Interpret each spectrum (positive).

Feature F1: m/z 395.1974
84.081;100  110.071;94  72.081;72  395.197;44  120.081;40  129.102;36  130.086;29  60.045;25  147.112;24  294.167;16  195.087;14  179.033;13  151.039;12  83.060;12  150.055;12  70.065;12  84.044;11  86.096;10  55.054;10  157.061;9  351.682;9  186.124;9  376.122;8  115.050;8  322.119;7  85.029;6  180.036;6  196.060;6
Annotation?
Small ions: 157.061 C6H9N2O3+, 147.112 C6H15N2O2+, 130.086 C6H12NO2+, 129.102 C6H13N2O+, 120.081 C8H10N+, 115.050 C4H7N2O2+, 110.071 C5H8N3+, 86.096 C5H12N+, 85.029 C4H5O2+, 84.081 C5H10N+, 84.044 C4H6NO+, 83.060 C4H7N2+, 72.081 C4H10N+, 70.065 C4H8N+, 60.045 C2H6NO+, 55.054 C4H7+. No formula scored well. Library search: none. Elutes at 178 s.

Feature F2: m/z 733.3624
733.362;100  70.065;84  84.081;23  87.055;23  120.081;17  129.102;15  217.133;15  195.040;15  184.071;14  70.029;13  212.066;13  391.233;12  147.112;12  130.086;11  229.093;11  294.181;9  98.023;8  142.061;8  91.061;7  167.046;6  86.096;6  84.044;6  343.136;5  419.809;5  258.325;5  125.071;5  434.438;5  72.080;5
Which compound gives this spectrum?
Small ions: 147.112 C6H15N2O2+, 142.061 C5H8N3O2+, 130.086 C6H12NO2+, 129.102 C6H13N2O+, 125.071 C6H9N2O+, 120.081 C8H10N+, 98.023 C4H4NO2+, 87.055 C3H7N2O+, 86.096 C5H12N+, 84.081 C5H10N+, 84.044 C4H6NO+, 72.080 C4H10N+, 70.065 C4H8N+, 70.029 C3H4NO+. No formula scored well. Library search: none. Elutes at 195 s.

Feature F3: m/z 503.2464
86.096;100 [C5H12N+]  70.065;48 [C4H8N+]  244.092;47 [C9H14N3O5+]  84.044;42 [C4H6NO+]  102.055;41 [C4H8NO2+]  84.081;37 [C5H10N+]  301.113;36  72.081;34 [C4H10N+]  87.055;29 [C3H7N2O+]  372.151;25 [C14H22N5O7+]  129.102;21 [C6H13N2O+]  132.102;19 [C6H14NO2+]  101.071;15 [C4H9N2O+]  227.066;15 [C9H11N2O5+]  199.072;13  216.097;13 [C8H14N3O4+]  129.066;12 [C5H9N2O2+]  226.083;12 [C9H12N3O4+]  110.071;11 [C5H8N3+]  209.056;11 [C9H9N2O4+]  91.068;11  130.086;10 [C6H12NO2+]  242.077;10 [C9H12N3O5+]  355.123;10  147.112;10 [C6H15N2O2+]  88.039;9 [C3H6NO2+]  116.070;9 [C5H10NO2+]  83.060;8 [C4H7N2+]
What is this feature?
C20H35N6O9+; most likely C20H34N6O9 as [M+H]+. No structure assigned. This scan alone may not settle the call. Elutes at 197 s.

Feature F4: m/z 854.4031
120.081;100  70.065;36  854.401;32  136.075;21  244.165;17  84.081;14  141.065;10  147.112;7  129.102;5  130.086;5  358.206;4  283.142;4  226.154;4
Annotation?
Small ions: 147.112 C6H15N2O2+, 141.065 C6H9N2O2+, 136.075 C8H10NO+, 129.102 C6H13N2O+, 120.081 C8H10N+, 84.081 C5H10N+, 70.065 C4H8N+. No formula scored well. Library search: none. Elutes at 207 s.

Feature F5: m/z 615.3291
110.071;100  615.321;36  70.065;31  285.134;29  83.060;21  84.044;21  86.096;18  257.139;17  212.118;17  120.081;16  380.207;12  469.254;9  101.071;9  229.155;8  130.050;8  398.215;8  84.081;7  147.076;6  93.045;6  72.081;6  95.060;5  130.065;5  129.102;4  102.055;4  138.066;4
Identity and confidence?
Small ions: 147.076 C5H11N2O3+, 130.050 C5H8NO3+, 120.081 C8H10N+, 110.071 C5H8N3+, 101.071 C4H9N2O+, 95.060 C5H7N2+, 93.045 C5H5N2+, 86.096 C5H12N+, 84.081 C5H10N+, 84.044 C4H6NO+, 83.060 C4H7N2+, 72.081 C4H10N+, 70.065 C4H8N+. Formula candidates: C34H43N6O5+, score 0.10. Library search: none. Elutes at 210 s.

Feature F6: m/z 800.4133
70.065;100 [C4H8N+]  101.071;68 [C4H9N2O+]  84.044;60 [C4H6NO+]  86.096;32 [C5H12N+]  800.411;29 [C34H58N9O13+ (precursor)]  157.097;21 [C7H13N2O2+]  226.118;14 [C10H16N3O3+]  555.274;14  426.235;13  115.087;12 [C5H11N2O+]  197.128;10 [C10H17N2O2+]  60.045;8 [C2H6NO+]  185.092;8 [C8H13N2O3+]  102.055;8 [C4H8NO2+]  669.317;7  313.150;6  278.113;6 [C13H16N3O4+]  56.050;5 [C3H6N+]  120.081;5 [C8H10N+]  129.066;5 [C5H9N2O2+]  196.144;5 [C10H18N3O+]  72.081;5 [C4H10N+]  537.270;5  198.124;4 [C9H16N3O2+]  84.081;4 [C5H10N+]  167.081;4 [C8H11N2O2+]
What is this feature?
C34H58N9O13+; most likely C34H57N9O13 as [M+H]+. No structure assigned. Elutes at 237 s.

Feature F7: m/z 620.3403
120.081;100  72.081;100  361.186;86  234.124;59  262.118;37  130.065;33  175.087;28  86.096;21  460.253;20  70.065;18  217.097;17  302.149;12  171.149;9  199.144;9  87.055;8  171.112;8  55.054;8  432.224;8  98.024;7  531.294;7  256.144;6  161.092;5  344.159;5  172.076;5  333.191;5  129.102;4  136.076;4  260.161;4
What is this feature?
Small ions: 171.112 C8H15N2O2+, 161.092 C6H13N2O3+, 130.065 C9H8N+, 120.081 C8H10N+, 98.024 C4H4NO2+, 87.055 C3H7N2O+, 86.096 C5H12N+, 72.081 C4H10N+, 70.065 C4H8N+, 55.054 C4H7+. No formula scored well. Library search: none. Elutes at 245 s.

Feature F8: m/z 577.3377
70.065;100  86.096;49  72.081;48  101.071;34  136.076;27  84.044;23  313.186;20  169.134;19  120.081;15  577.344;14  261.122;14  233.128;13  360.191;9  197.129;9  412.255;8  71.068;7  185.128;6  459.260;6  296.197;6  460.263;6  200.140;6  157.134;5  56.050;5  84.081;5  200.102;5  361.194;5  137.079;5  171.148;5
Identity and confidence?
Small ions: 169.134 C9H17N2O+, 136.076 C8H10NO+, 120.081 C8H10N+, 101.071 C4H9N2O+, 86.096 C5H12N+, 84.081 C5H10N+, 84.044 C4H6NO+, 72.081 C4H10N+, 70.065 C4H8N+, 56.050 C3H6N+. Formula candidates: C33H45N4O5+, score 0.12. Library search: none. Elutes at 250 s.

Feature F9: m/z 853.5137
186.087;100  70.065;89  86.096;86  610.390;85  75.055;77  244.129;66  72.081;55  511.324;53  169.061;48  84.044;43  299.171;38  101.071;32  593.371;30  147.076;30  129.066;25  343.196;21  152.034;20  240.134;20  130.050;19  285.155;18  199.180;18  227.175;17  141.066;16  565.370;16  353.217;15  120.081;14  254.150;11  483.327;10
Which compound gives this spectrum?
Small ions: 169.061 C7H9N2O3+, 147.076 C5H11N2O3+, 141.066 C6H9N2O2+, 130.050 C5H8NO3+, 129.066 C5H9N2O2+, 120.081 C8H10N+, 101.071 C4H9N2O+, 86.096 C5H12N+, 84.044 C4H6NO+, 75.055 C2H7N2O+, 72.081 C4H10N+, 70.065 C4H8N+. No formula scored well. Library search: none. Elutes at 259 s.

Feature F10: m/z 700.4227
86.096;100 [C5H12N+]  72.081;34 [C4H10N+]  157.134;34 [C8H17N2O+]  129.102;27 [C6H13N2O+]  157.097;17 [C7H13N2O2+]  201.123;16 [C9H17N2O3+]  456.245;14 [C20H34N5O7+]  313.222;12 [C15H29N4O3+]  185.128;12 [C9H17N2O2+]  70.065;10 [C4H8N+]  242.150;10 [C11H20N3O3+]  239.095;10  700.431;10 [C32H58N7O10+ (precursor)]  569.329;8  229.116;7  167.054;7 [C5H11O6+]  88.039;7 [C3H6NO2+]  520.415;5  120.080;5 [C8H10N+]  136.172;5  273.722;5  109.898;5  78.021;4
What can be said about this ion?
Ion formula probably C32H58N7O10+. Elutes at 283 s.

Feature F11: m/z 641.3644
120.081;100 [C8H10N+]  314.150;36 [C17H20N3O3+]  86.096;26 [C5H12N+]  427.232;13 [C21H32N4NaO4+]  169.133;7 [C9H17N2O+]  197.129;6  70.065;6 [C4H8N+]  167.081;6 [C8H11N2O2+]  231.111;4 [C11H16N2NaO2+]
Best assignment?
Ion formula probably C31H50N6NaO7+. This ion alone may not settle the call. Elutes at 294 s.

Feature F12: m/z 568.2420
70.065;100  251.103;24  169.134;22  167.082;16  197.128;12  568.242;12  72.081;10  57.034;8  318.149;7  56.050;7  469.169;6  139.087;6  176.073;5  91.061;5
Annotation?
Small ions: 169.134 C9H17N2O+, 167.082 C8H11N2O2+, 139.087 C7H11N2O+, 72.081 C4H10N+, 70.065 C4H8N+, 57.034 C3H5O+, 56.050 C3H6N+. No formula scored well. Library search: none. Elutes at 344 s.

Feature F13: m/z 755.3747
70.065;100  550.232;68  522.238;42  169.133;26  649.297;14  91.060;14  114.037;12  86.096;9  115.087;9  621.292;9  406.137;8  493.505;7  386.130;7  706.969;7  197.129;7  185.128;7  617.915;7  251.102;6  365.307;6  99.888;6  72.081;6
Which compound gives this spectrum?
Small ions: 169.133 C9H17N2O+, 115.087 C5H11N2O+, 86.096 C5H12N+, 72.081 C4H10N+, 70.065 C4H8N+. Formula candidates: C41H59N2O7S2+, score 0.11. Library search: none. Elutes at 354 s.

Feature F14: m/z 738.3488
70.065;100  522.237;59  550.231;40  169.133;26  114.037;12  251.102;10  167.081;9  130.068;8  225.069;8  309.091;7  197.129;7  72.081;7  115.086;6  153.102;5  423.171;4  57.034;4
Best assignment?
Small ions: 169.133 C9H17N2O+, 167.081 C8H11N2O2+, 115.086 C5H11N2O+, 72.081 C4H10N+, 70.065 C4H8N+. No formula scored well. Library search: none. Elutes at 354 s.

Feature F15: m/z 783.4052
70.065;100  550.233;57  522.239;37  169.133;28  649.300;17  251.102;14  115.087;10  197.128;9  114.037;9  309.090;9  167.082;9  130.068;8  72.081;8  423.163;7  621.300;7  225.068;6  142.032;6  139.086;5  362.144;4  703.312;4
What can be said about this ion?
Small ions: 169.133 C9H17N2O+, 167.082 C8H11N2O2+, 115.087 C5H11N2O+, 72.081 C4H10N+, 70.065 C4H8N+. No formula scored well. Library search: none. Elutes at 355 s.

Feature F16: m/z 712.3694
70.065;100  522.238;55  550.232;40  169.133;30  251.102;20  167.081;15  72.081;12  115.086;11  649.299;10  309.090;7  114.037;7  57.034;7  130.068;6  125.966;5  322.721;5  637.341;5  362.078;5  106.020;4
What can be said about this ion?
Small ions: 169.133 C9H17N2O+, 167.081 C8H11N2O2+, 115.086 C5H11N2O+, 72.081 C4H10N+, 70.065 C4H8N+, 57.034 C3H5O+. No formula scored well. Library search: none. Elutes at 359 s.

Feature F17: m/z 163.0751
105.033;100 [C7H5O+ (loss of C3H6O)]  163.075;20 [C10H11O2+ (precursor)]  95.049;10 [C6H7O+ (loss of C4H4O)]
Which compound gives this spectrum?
C10H11O2+; most likely C10H10O2 as [M+H]+. No structure assigned. Elutes at 447 s.
Ranked candidates for C10H10O2 [M+H]+: Benzoylacetone, CC(=O)CC(=O)c1ccccc1 0.30; Allyl benzoate, C=CCOC(=O)c1ccccc1 0.20; 1-(7-methoxycyclohepta-1,3,4,6-tetraen-1-yl)ethanone, COC1=CC=C=CC=C1C(C)=O 0.10; not listed 0.40

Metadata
Sample origin: Mus musculus
Acquired on: Q Exactive
Study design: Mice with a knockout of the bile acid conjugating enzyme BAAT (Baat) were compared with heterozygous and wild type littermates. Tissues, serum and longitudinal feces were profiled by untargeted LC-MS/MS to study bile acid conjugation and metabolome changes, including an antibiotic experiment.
Genotype: heterozygous Baat knockout
Extract: 70% methanol
Material: feces
Project: BAAT knockout mouse metabolome
